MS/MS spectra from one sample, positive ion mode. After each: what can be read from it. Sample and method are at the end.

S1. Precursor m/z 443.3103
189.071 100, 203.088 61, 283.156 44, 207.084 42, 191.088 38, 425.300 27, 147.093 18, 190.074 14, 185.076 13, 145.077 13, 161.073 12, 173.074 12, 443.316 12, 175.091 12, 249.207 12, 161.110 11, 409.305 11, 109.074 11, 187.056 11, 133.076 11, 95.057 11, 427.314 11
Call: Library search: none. No formula scored well. Precursor loses H2O to 425.300. Small ions: 133.076 C8H9N2+. Retention time: 335 s.

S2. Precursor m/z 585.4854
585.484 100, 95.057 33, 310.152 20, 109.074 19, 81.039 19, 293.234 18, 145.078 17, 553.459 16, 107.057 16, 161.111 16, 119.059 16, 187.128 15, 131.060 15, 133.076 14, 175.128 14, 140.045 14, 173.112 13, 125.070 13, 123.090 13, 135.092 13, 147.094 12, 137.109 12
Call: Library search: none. No formula scored well. Precursor loses CH4O to 553.459. Small ions: 140.045 C5H6N3O2+, 133.076 C8H9N2+, 131.060 C8H7N2+. Retention time: 340 s.

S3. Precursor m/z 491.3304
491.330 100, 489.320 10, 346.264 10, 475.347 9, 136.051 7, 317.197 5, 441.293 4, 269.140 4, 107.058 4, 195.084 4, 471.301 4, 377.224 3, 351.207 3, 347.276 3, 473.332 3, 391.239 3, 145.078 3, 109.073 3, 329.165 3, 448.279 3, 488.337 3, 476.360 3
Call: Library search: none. No formula scored well. Retention time: 332 s.

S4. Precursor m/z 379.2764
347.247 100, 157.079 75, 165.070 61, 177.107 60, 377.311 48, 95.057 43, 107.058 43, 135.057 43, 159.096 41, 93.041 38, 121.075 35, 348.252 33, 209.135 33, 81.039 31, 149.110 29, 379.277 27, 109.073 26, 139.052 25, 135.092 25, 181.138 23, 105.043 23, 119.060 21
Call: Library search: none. No formula scored well. Small ions: 135.092 C8H11N2+, 121.075 C7H9N2+, 119.060 C7H7N2+. Retention time: 343 s.

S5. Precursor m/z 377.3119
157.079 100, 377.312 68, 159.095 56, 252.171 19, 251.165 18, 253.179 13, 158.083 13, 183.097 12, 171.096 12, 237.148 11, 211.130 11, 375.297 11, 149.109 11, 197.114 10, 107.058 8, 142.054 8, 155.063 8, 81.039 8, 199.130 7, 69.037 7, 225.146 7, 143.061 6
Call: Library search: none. No formula scored well. Small ions: 143.061 C9H7N2+. Retention time: 354 s.

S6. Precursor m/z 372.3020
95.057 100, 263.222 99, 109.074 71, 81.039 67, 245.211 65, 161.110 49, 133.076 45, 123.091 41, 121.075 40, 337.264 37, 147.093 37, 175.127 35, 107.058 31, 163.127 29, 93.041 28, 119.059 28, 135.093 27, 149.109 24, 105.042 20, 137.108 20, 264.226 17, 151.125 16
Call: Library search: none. No formula scored well. Precursor loses H2O + NH3 to 337.264. Small ions: 137.108 C8H13N2+, 133.076 C8H9N2+, 123.091 C7H11N2+, 121.075 C7H9N2+. Retention time: 345 s.

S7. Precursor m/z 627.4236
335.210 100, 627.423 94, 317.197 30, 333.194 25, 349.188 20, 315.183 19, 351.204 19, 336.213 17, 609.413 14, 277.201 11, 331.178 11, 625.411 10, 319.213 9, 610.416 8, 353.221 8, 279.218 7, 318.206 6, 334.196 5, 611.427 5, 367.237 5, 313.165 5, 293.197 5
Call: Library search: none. Candidate ion formulas, none certain: C33H59N2O9+, score 0.45. Precursor loses H2O to 609.413. Retention time: 370 s.

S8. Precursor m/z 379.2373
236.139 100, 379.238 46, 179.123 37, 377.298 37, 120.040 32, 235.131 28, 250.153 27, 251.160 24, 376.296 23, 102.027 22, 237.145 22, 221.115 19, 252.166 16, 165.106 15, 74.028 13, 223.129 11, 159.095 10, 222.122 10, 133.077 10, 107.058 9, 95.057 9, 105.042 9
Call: Ion formula probably C22H32N2NaO2+. This ion alone may not settle the call. Much of the strong signal is not assigned to this ion. Retention time: 326 s.

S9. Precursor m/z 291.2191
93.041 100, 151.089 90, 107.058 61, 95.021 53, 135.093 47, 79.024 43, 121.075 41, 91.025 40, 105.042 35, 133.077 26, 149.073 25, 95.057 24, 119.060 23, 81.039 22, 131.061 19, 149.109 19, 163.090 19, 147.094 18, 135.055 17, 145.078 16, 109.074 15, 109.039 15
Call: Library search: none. No formula scored well. Small ions: 131.061 C8H7N2+, 121.075 C7H9N2+, 119.060 C7H7N2+. Retention time: 326 s.

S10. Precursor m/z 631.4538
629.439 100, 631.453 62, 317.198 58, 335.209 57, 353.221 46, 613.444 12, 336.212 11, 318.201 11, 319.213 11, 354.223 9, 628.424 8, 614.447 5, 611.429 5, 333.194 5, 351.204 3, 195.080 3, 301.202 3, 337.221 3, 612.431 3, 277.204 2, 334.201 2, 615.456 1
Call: Ion formula probably C36H64NaO7+. Retention time: 356 s.

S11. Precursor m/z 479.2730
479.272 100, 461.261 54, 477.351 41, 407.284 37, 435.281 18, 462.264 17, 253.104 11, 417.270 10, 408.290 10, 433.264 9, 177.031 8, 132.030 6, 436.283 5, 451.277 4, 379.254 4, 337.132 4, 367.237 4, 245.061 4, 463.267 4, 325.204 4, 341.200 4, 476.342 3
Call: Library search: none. No formula scored well. Precursor loses H2O to 461.261, CO2 to 435.281. Retention time: 362 s.

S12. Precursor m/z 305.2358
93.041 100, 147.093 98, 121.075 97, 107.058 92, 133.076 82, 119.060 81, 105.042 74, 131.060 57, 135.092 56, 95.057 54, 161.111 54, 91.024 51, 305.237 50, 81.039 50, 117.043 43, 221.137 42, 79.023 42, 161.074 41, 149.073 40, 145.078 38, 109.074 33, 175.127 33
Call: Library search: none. No formula scored well. Small ions: 133.076 C8H9N2+. Retention time: 358 s.

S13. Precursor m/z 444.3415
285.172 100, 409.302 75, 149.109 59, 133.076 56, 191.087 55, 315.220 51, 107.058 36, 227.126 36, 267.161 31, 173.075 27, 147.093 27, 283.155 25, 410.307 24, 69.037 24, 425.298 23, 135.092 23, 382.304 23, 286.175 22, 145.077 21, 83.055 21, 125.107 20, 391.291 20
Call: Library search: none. No formula scored well. Precursor loses H2O + NH3 to 409.302. Small ions: 135.092 C8H11N2+, 133.076 C8H9N2+, 125.107 C7H13N2+. Retention time: 347 s.

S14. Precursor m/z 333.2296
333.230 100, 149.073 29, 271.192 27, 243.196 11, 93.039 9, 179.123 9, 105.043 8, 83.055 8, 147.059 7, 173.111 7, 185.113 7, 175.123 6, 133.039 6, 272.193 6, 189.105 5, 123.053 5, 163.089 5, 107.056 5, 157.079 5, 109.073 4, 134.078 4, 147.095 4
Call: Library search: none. No formula scored well. Retention time: 340 s.

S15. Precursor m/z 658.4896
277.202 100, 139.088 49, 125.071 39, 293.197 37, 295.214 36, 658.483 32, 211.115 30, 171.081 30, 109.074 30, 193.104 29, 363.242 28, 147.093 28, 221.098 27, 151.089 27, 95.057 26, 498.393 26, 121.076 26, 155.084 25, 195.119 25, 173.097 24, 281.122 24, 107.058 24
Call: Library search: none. No formula scored well. Small ions: 121.076 C7H9N2+. Retention time: 333 s.

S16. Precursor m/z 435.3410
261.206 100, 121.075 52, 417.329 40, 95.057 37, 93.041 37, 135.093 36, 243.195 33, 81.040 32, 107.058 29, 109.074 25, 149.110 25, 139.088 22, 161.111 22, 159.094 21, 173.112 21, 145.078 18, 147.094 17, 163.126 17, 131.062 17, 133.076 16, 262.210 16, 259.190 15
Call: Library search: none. No formula scored well. Precursor loses H2O to 417.329. Small ions: 133.076 C8H9N2+, 121.075 C7H9N2+. Retention time: 353 s.

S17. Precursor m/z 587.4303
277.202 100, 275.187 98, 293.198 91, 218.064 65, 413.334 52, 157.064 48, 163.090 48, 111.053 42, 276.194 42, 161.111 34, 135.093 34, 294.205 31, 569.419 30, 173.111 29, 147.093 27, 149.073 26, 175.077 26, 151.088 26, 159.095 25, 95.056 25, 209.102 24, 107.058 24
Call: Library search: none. No formula scored well. Precursor loses H2O to 569.419. Retention time: 357 s.

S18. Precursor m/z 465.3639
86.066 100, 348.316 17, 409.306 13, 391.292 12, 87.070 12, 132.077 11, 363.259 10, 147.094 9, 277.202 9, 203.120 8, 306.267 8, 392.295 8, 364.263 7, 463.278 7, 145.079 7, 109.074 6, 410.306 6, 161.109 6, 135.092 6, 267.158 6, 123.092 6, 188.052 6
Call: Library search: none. No formula scored well. Small ions: 135.092 C8H11N2+, 123.092 C7H11N2+. Retention time: 350 s.

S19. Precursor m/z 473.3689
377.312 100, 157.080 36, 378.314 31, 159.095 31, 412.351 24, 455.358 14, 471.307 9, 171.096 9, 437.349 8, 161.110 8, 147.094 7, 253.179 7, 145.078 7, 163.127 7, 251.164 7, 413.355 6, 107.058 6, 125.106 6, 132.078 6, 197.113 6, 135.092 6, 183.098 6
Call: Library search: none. No formula scored well. Precursor loses H2O to 455.358. Small ions: 135.092 C8H11N2+. Retention time: 335 s.

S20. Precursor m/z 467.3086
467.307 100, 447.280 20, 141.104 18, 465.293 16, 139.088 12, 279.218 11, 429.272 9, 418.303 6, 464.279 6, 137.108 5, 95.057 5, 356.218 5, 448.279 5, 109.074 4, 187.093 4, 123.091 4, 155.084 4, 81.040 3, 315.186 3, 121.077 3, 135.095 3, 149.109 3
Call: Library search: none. No formula scored well. Small ions: 137.108 C8H13N2+, 123.091 C7H11N2+. Retention time: 366 s.

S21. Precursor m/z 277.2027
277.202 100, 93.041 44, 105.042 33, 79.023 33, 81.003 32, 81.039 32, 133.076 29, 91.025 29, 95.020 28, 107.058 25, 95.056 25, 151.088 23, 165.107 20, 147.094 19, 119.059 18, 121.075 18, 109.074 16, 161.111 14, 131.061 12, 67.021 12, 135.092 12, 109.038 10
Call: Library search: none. No formula scored well. Small ions: 133.076 C8H9N2+. Retention time: 349 s.

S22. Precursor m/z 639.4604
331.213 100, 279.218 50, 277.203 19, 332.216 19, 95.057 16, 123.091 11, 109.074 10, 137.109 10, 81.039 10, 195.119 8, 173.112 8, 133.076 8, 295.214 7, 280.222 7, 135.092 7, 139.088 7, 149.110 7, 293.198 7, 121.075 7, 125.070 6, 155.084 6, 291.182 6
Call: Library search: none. No formula scored well. Small ions: 133.076 C8H9N2+, 123.091 C7H11N2+, 121.075 C7H9N2+. Retention time: 352 s.

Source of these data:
Study organism: Several mushrooms species
Acquired on: impact HD
Sample: setting: wild collected, mushroom festival, rural; extract: methanol; material: mushroom fruiting body tissue
Data set: Mount Pisgah Mushrooms 2019 Samples
MassIVE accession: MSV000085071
